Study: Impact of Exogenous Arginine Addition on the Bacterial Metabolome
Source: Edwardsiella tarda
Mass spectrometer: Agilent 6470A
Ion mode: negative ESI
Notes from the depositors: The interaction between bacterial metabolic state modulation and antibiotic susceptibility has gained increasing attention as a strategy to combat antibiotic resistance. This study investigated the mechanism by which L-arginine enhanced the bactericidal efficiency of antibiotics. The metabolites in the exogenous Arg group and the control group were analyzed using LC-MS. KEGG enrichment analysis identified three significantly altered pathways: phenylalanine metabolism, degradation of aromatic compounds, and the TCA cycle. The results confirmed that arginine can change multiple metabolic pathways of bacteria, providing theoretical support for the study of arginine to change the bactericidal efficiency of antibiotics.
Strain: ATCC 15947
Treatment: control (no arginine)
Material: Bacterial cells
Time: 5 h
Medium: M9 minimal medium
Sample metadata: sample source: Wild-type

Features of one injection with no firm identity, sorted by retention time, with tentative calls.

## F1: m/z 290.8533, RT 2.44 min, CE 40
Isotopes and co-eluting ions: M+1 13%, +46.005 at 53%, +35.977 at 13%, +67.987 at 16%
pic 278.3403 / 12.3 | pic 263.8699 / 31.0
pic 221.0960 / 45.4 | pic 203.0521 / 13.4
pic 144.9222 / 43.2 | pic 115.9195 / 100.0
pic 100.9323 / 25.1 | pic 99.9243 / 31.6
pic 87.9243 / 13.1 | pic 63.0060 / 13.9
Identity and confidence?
Likely inorganic or metal-containing ion.

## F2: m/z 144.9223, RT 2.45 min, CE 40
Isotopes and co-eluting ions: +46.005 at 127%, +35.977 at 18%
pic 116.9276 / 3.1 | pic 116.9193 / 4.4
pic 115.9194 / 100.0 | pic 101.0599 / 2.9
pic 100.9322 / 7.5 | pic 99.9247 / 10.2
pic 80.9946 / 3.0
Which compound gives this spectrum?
Likely inorganic or metal-containing ion.

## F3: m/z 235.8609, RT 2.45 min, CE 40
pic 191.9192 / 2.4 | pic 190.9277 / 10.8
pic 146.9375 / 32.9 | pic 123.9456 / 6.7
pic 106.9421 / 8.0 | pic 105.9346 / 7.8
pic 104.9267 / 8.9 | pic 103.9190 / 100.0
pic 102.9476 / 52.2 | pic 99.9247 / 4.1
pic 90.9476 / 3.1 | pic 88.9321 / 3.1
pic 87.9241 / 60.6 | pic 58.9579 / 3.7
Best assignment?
Likely inorganic or metal-containing ion. The spectrum may be mixed.

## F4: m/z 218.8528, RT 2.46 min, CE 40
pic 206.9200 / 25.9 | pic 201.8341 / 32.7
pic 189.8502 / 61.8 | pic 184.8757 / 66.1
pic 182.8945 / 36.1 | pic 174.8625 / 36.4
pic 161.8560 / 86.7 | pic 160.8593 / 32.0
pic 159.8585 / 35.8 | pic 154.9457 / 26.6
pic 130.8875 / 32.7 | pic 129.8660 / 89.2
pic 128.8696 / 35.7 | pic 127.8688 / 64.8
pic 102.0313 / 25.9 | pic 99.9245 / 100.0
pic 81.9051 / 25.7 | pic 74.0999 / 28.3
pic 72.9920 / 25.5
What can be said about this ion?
Likely inorganic or metal-containing ion. The spectrum may be mixed.

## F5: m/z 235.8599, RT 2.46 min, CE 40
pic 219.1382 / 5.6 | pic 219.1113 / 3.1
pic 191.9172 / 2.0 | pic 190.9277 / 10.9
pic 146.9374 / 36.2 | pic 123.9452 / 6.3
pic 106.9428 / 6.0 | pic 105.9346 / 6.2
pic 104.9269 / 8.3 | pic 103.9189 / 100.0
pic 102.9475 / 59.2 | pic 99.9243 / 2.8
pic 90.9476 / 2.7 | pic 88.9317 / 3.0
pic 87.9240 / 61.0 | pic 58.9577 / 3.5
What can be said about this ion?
Likely inorganic or metal-containing ion. The spectrum may be mixed.

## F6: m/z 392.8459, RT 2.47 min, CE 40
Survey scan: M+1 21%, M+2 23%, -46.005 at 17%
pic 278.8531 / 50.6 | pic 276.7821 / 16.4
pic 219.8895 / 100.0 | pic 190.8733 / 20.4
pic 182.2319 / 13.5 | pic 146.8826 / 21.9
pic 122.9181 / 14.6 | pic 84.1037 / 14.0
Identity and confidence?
Likely inorganic or metal-containing ion. A better scan would help confirm this.

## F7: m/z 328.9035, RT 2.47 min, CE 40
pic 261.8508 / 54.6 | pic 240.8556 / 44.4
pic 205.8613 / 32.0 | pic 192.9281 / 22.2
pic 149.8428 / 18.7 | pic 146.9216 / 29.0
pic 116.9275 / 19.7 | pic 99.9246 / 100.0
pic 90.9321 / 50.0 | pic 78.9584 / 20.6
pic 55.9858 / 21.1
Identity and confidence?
Likely inorganic or metal-containing ion.

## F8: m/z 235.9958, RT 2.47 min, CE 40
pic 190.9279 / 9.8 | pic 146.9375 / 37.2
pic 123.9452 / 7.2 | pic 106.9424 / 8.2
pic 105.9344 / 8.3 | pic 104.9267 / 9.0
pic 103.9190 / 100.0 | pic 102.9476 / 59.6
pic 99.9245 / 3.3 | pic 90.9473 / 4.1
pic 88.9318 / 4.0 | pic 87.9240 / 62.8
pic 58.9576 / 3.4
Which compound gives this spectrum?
Likely inorganic or metal-containing ion. The spectrum may be mixed.

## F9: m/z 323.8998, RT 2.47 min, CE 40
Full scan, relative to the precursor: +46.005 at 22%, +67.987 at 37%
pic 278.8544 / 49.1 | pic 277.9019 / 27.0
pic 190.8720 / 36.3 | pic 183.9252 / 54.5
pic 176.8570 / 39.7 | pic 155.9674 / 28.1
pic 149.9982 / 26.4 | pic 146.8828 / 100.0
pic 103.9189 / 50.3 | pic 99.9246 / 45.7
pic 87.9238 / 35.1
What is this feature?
Likely inorganic or metal-containing ion.

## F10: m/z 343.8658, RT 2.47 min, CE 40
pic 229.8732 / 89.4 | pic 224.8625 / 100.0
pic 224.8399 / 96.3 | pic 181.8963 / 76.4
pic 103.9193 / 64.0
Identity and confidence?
Likely inorganic or metal-containing ion. The spectrum may be mixed.

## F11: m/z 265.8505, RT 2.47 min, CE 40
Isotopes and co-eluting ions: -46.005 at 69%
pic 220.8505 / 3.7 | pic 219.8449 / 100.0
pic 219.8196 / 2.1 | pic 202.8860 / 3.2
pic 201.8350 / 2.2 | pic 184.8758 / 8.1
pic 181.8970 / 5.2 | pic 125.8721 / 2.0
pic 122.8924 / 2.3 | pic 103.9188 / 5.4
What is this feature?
Likely inorganic or metal-containing ion.

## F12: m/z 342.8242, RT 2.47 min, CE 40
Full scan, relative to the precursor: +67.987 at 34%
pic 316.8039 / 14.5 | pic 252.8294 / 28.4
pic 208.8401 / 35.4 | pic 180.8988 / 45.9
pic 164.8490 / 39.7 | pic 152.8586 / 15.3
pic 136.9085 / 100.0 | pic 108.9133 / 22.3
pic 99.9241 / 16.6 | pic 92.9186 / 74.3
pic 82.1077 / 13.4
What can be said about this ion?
Likely inorganic or metal-containing ion.

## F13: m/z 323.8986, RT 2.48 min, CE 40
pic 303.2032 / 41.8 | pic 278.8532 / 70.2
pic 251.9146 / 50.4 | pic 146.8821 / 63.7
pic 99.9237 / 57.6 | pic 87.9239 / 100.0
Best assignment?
Likely inorganic or metal-containing ion. The spectrum may be mixed.

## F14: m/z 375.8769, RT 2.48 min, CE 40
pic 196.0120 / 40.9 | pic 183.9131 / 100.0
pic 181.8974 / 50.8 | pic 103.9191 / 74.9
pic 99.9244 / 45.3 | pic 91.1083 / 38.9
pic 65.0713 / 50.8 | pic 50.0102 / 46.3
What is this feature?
Likely inorganic or metal-containing ion. A better scan would help confirm this. The spectrum may be mixed.

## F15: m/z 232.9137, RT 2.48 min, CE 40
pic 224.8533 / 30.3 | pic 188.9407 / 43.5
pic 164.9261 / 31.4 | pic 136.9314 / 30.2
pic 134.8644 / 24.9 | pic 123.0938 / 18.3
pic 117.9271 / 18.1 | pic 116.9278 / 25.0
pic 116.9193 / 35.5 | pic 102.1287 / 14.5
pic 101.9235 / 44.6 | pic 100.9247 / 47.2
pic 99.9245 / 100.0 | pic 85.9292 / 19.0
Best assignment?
Likely inorganic or metal-containing ion. The spectrum may be mixed.

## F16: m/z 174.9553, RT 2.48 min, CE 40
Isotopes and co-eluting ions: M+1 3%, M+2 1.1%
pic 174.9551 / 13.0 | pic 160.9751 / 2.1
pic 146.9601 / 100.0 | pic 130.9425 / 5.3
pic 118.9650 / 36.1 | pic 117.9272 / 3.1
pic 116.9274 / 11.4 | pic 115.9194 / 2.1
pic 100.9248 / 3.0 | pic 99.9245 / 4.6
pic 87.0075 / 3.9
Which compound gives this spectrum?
Likely inorganic or metal-containing ion.
